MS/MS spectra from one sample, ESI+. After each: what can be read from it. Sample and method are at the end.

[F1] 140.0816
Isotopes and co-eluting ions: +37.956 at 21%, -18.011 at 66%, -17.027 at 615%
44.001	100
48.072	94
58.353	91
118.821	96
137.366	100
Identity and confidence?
Tentative composition C6H10N3O+. A better scan would help confirm this. Some main peaks are unassigned, so the spectrum may be mixed. RT = 2.4 min CE 50.

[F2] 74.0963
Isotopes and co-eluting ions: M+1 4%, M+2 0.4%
46.065	12	C2H8N+
56.050	1
57.070	2	C4H9+
74.096	100	precursor
Best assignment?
Composition C4H12N+; not identified further. Class: Organonitrogen compounds. Possibly formed in the source. RT = 2.4 min CE 50.

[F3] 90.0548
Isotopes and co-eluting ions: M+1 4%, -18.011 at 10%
44.049	100	C2H6N+
49.587	10
51.734	8
53.307	9
66.361	9
71.705	9
72.081	25
Best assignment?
Tentatively Alanine, CC(N)C(=O)O (C3H7NO2, [M+H]+). RT = 2.4 min CE 50.
Chance of each structure for C3H7NO2 [M+H]+: Alanine, CC(N)C(=O)O: 0.51; Sarcosine, CNCC(=O)O: 0.13; not listed: 0.36

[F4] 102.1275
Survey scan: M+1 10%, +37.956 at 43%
52.946	7
58.065	13	C3H8N+
74.096	11	C4H12N+
102.128	100	precursor
What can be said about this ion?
Ion C6H16N+, likely [M+H]+ of C6H15N; structure open. Class: Organonitrogen compounds. RT = 2.4 min CE 50.
Chance of each structure for C6H15N [M+H]+: Triethylamine, CCN(CC)CC: 0.41; hexylamine, CCCCCCN: 0.25; 1,3-Dimethylbutylamine, CC(C)CC(C)N: 0.05; not listed: 0.29

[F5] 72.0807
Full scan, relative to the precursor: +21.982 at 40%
44.050	22	C2H6N+
55.054	19	C4H7+
72.081	100	precursor
Identity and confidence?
Composition C4H10N+; not identified further. Possibly formed in the source. RT = 2.4 min CE 50.

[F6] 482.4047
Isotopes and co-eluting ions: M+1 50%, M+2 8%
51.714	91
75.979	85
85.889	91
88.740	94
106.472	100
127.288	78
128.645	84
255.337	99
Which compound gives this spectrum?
Composition C25H56NO7+; not identified further. A better scan would help confirm this. Some main peaks are unassigned, so the spectrum may be mixed. RT = 2.4 min CE 50.

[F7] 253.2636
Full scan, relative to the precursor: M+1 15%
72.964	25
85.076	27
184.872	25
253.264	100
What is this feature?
Tentative composition C16H33N2+. A better scan would help confirm this. RT = 2.4 min CE 50.

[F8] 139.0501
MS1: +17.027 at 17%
92.110	19
93.045	53	C5H5N2+
121.040	100	C6H5N2O+
139.050	91	precursor
Identity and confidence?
Ion C6H7N2O2+, likely [M+H]+ of C6H6N2O2; structure open. RT = 2.4 min CE 50.
Chance of each structure for C6H6N2O2 [M+H]+: Nicoxamat, O=C(NO)c1cccnc1: 0.35; Urocanic acid, O=C(O)C=Cc1cnc[nH]1: 0.14; 2-aminonicotinic acid, Nc1ncccc1C(=O)O: 0.12; not listed: 0.39

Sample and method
Sample origin: Homo sapiens (uninfected)
Mass spectrometer: Thermo Orbitrap Exploris 240
Treatment: vehicle (DMSO)
Time: 12 h
Health: uninfected
Material: red blood cells
This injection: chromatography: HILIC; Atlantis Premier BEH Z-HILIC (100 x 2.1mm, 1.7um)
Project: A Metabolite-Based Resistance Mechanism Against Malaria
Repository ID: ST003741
